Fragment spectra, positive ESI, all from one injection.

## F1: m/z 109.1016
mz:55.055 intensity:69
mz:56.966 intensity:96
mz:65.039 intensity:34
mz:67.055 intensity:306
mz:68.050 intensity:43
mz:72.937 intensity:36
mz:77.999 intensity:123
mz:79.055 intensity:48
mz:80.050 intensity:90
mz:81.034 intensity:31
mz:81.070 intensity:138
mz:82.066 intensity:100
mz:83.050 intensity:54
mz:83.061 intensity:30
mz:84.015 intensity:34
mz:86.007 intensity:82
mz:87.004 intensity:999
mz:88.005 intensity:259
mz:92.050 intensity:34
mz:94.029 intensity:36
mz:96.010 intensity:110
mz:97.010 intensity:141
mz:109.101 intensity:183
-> Tentative composition C8H13+. May be an in-source fragment. Some main peaks are unassigned, so the spectrum may be mixed. Observed at 1.9 min.

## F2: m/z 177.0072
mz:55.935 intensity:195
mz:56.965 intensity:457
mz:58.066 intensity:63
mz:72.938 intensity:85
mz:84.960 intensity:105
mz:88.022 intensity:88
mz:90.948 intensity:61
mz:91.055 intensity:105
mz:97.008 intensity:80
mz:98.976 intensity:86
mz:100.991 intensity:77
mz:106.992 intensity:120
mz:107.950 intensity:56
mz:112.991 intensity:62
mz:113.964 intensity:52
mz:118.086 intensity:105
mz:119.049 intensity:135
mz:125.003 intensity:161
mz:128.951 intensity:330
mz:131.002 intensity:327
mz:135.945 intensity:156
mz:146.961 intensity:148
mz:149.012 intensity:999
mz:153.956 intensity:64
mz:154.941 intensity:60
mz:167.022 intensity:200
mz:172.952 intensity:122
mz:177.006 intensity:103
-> Likely metal adduct ion. Estimated probability 0.85. Observed at 1.9 min.

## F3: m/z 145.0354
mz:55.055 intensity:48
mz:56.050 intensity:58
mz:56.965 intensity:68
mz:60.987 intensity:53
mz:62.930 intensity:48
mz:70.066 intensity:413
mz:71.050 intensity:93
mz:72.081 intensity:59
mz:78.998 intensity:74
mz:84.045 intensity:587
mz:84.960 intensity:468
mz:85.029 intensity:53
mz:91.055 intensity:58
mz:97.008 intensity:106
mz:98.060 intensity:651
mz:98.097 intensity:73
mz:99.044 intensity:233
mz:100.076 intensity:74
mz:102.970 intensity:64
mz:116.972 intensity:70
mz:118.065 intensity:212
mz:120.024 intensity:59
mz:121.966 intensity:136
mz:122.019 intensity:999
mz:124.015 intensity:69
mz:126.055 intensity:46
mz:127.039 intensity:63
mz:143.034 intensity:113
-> Likely inorganic or metal-containing ion. A better scan would help confirm this. Estimated probability 0.74. Observed at 1.9 min.

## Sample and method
Mass spectrometer: Q Exactive Plus
Preparation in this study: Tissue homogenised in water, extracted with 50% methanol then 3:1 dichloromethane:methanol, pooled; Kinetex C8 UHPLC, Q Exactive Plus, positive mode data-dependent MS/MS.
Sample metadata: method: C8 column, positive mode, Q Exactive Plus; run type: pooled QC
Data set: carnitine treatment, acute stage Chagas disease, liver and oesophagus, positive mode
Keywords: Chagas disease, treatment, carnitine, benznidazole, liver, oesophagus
